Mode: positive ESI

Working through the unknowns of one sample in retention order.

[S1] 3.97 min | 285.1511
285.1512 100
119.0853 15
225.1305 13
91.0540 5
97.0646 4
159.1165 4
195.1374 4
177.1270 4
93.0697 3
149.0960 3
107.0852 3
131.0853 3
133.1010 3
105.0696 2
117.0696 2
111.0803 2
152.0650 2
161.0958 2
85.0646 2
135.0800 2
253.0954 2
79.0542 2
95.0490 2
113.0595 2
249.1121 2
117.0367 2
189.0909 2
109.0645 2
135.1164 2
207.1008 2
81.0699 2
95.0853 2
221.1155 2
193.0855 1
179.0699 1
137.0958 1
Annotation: By mass alone: 149.0960 C10H13O+, 137.0958 C9H13O+, 135.1164 C10H15+, 135.0800 C9H11O+, 119.0853 C9H11+, 113.0595 C6H9O2+, 111.0803 C7H11O+, 109.0645 C7H9O+, 107.0852 C8H11+, 105.0696 C8H9+, 97.0646 C6H9O+, 95.0853 C7H11+, 95.0490 C6H7O+, 93.0697 C7H9+, 91.0540 C7H7+, 85.0646 C5H9O+, 81.0699 C6H9+, 79.0542 C6H7+. Commonly read as 91.0540 (benzyl or tropylium), though other structures fit.

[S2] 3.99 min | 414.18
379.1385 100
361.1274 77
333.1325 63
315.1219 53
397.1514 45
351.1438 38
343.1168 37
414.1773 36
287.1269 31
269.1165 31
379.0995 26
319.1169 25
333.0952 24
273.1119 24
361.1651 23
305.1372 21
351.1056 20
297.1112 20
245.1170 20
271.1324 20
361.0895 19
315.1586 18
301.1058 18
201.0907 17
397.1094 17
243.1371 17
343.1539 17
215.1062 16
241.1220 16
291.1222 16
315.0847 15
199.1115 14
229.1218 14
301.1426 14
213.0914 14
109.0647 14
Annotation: Reads as metal adduct ion. Confidence 0.75.

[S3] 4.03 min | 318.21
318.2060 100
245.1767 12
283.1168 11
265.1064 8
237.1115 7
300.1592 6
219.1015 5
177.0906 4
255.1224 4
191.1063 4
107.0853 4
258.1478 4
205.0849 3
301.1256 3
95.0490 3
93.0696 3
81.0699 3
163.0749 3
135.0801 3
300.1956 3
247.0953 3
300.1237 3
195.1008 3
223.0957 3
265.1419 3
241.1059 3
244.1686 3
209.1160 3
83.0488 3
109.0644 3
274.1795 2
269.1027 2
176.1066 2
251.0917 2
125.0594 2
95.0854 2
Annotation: By mass alone: 109.0644 C7H9O+, 107.0853 C8H11+, 95.0854 C7H11+, 95.0490 C6H7O+, 93.0696 C7H9+, 83.0488 C5H7O+, 81.0699 C6H9+.

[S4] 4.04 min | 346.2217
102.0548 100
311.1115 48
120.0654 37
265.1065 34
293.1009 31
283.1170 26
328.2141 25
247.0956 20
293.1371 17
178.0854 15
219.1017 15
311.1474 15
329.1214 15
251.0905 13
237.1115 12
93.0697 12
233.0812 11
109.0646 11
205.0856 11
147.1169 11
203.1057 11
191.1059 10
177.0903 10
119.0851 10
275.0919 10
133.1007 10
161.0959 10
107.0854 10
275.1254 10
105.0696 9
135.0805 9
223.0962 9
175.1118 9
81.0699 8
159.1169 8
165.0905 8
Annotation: By mass alone: 159.1169 C12H15+, 147.1169 C11H15+, 135.0805 C9H11O+, 120.0654 C4H10NO3+, 119.0851 C9H11+, 109.0646 C7H9O+, 107.0854 C8H11+, 105.0696 C8H9+, 102.0548 C4H8NO2+, 93.0697 C7H9+, 81.0699 C6H9+.

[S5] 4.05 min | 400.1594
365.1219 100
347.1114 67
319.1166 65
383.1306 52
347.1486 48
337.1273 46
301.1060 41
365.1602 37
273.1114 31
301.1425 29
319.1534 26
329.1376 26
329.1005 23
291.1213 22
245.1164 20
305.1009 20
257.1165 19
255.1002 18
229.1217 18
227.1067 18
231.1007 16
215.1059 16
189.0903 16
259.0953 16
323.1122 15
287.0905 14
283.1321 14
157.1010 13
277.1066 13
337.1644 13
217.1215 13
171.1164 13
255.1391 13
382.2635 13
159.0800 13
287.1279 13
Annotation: By mass alone: 171.1164 C13H15+, 157.1010 C12H13+.

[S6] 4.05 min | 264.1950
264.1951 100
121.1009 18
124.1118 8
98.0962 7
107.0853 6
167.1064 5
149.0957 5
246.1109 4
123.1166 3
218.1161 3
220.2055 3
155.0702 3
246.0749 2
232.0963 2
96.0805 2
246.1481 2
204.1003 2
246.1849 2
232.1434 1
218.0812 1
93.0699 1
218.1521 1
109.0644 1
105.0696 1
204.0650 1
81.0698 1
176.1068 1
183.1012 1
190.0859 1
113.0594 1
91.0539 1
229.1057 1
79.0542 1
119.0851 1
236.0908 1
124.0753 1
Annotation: By mass alone: 167.1064 C10H15O2+, 149.0957 C10H13O+, 124.1118 C8H14N+, 123.1166 C9H15+, 121.1009 C9H13+, 113.0594 C6H9O2+, 109.0644 C7H9O+, 107.0853 C8H11+, 105.0696 C8H9+, 98.0962 C6H12N+, 96.0805 C6H10N+, 93.0699 C7H9+, 91.0539 C7H7+, 81.0698 C6H9+.

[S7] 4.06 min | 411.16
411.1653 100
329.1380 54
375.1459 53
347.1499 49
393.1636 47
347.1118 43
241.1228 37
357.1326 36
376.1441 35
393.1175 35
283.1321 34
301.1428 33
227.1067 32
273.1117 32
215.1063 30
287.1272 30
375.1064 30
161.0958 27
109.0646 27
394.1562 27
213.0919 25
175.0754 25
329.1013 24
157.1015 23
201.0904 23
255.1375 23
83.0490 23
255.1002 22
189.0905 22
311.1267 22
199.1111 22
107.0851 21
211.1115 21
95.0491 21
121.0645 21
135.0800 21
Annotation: Reads as calcium adduct ion (CaC15H33NO7S+). Confidence 0.65.

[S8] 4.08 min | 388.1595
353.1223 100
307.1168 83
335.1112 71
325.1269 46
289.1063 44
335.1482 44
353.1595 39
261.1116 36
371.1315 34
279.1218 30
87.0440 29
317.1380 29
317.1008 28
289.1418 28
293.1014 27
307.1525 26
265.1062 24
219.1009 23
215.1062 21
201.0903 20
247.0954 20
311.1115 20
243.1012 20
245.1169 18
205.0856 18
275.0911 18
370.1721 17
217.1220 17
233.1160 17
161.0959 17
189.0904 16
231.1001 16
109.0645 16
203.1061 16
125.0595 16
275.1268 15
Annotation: By mass alone: 125.0595 C7H9O2+, 109.0645 C7H9O+, 87.0440 C4H7O2+.
